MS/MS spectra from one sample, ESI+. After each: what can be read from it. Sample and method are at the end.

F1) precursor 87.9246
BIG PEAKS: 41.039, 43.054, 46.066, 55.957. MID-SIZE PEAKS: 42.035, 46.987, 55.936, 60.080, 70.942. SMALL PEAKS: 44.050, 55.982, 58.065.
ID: No confident formula. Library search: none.

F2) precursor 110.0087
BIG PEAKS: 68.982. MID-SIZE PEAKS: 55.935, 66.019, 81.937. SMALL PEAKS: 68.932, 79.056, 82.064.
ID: Reads as inorganic or metal-containing ion. Confidence 0.80.

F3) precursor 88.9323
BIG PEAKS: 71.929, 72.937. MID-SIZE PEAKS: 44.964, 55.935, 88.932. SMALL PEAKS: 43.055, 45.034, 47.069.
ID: Reads as inorganic or metal-containing ion. Confidence 0.80.

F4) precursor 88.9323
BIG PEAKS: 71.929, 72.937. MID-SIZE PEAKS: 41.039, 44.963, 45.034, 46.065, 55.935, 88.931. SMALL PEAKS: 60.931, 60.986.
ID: Reads as inorganic or metal-containing ion. Confidence 0.80.

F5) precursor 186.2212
BIG PEAKS: 57.070 [C4H9+], 74.096 [C4H12N+], 130.160, 186.221 [C12H28N+ precursor]. MID-SIZE PEAKS: 41.039 [C3H5+], 126.914. SMALL PEAKS: 40.969, 44.050 [C2H6N+], 55.054, 56.059, 56.966, 58.075, 68.934, 69.950, 84.043, 97.948, 112.970, 125.985, 128.140, 138.979, 159.080.
ID: Tentative composition C12H28N+. The call may need more than this one scan. Confidence 0.84.

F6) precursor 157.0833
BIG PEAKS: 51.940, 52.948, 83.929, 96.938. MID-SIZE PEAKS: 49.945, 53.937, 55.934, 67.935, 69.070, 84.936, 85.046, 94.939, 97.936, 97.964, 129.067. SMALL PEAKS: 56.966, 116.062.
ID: Reads as inorganic or metal-containing ion. Confidence 0.80.

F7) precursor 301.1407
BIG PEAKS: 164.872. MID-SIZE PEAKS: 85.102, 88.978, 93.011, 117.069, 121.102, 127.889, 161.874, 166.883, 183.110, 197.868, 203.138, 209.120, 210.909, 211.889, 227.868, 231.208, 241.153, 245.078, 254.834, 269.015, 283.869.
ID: Tentative composition C16H22NaO4+. Much of the strong signal is not assigned to this ion.

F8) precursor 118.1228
BIG PEAKS: 44.050 [C2H6N+ (C4H10O lost)], 58.065 [C3H8N+ (C3H8O lost)], 59.073, 72.081 [C4H10N+ (C2H6O lost)]. MID-SIZE PEAKS: 45.034 [C2H5O+ (C4H11N lost)], 46.066 [C2H8N+ (C4H8O lost)], 71.929, 74.097 [C4H12N+ (C2H4O lost)], 100.112 [C6H14N+ (H2O lost)], 118.123 [C6H16NO+ precursor]. SMALL PEAKS: 72.937, 76.932.
ID: [M+H]+ of C6H15NO, probably N,N-Diethylethanolamine, CCN(CC)CCO. Likely class: Organonitrogen compounds. Confidence 0.80.
Possible structures for C6H15NO [M+H]+ (probability): N,N-Diethylethanolamine, CCN(CC)CCO: 0.80 | none of these: 0.20

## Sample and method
Organism: Homo sapiens
MS platform: 6545 Q-TOF LC/MS
Study: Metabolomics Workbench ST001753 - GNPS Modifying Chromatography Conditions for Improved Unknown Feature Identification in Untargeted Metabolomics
Keywords: GNPS
